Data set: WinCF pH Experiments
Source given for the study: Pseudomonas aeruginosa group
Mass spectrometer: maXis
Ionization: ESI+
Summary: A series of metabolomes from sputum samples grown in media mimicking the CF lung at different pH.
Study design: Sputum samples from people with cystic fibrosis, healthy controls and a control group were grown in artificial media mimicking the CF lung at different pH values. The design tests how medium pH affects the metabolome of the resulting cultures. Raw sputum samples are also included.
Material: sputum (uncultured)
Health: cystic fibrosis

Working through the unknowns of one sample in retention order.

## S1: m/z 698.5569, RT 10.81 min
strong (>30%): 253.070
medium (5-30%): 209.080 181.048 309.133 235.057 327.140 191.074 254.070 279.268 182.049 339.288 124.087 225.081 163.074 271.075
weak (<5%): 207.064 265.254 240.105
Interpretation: Ion formula probably C40H76NO8+. Estimated probability 0.69.
Annotated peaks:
- 207.064: C11H11O4+
- 209.080: C11H13O4+
- 253.070: C12H13O6+
- 279.268: C19H35O+
- 309.133: C16H21O6+
- 339.288: C21H39O3+

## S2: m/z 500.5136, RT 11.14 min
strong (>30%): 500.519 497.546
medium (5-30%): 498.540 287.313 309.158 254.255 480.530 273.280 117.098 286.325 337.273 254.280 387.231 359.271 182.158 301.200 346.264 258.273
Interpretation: Unassigned.

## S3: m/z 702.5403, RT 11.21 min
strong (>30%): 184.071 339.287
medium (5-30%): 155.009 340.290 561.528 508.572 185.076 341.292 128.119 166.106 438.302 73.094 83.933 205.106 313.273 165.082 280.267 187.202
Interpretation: Ion formula probably C39H77NO7P+. A better scan would help confirm this.

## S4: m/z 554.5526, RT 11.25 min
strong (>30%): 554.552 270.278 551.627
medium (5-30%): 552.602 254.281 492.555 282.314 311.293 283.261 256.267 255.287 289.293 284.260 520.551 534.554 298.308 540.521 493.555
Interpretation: Ion formula probably C35H72NO3+. A better scan would help confirm this. Much of the strong signal is not assigned to this ion.

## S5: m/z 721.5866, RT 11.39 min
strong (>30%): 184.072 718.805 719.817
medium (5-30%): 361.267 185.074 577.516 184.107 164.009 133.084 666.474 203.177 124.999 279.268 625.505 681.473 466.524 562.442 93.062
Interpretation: Tentatively the lipid PC O-31:1 (C39H78NO7P, [M+NH4]+).

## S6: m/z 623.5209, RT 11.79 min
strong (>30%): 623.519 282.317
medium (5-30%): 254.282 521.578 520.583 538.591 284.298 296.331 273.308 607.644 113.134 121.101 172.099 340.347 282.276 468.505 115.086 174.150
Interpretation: Fragments with one fitting formula: 174.150 C9H20NO2+, 121.101 C9H13+, 115.086 C5H11N2O+.

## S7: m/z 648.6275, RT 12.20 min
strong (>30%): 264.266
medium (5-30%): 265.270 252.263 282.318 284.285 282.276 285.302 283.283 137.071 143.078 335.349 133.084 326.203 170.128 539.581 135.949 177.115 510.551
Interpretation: The ion is C42H82NO3+. A better scan would help confirm this.

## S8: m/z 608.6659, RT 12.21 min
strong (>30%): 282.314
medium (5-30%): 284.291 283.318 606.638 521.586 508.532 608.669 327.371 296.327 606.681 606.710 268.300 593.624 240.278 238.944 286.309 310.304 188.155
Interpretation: Ion formula probably C41H86NO+. A better scan would help confirm this.

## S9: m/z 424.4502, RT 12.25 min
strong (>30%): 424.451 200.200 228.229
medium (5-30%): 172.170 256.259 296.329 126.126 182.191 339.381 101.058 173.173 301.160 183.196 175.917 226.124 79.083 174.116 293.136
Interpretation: Ion formula probably C28H58NO+. A better scan would help confirm this.

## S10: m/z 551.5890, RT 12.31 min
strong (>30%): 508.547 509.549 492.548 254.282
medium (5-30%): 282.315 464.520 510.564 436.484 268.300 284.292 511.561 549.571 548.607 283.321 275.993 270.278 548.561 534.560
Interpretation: Ion formula probably C36H75N2O+. This ion alone may not settle the call. Estimated probability 0.63.
Annotated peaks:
- 268.300: C18H38N+
- 270.278: C17H36NO+
- 282.315: C19H40N+
- 464.520: C32H66N+
- 492.548: C34H70N+
- 508.547: C34H70NO+
- 534.560: C36H72NO+

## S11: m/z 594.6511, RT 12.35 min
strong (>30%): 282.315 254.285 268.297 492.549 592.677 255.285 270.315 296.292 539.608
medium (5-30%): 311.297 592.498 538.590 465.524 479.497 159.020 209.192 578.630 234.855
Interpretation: Mass differences fit C4H8 to 538.590.

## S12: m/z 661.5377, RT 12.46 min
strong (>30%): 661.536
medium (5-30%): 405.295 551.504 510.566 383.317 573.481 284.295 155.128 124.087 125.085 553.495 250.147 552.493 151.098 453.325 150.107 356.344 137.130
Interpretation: Ion formula probably C39H74NaO6+.

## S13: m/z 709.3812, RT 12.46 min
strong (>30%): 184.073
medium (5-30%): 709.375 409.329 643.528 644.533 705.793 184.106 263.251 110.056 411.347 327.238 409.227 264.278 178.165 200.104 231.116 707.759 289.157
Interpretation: No annotation.

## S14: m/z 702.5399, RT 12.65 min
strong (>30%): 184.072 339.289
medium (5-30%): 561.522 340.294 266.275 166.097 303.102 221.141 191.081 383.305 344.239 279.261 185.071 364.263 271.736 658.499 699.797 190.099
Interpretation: Ion formula probably C39H77NO7P+. A better scan would help confirm this. Estimated probability 0.72.
Annotated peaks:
- 339.289: C21H39O3+
- 344.239: C25H30N+
- 561.522: C37H69O3+

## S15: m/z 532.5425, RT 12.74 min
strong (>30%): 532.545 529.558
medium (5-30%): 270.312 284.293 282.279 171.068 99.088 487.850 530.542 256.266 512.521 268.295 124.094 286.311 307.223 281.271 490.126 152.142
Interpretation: Ion formula probably C36H70NO+. A better scan would help confirm this. Much of the strong signal is not assigned to this ion.
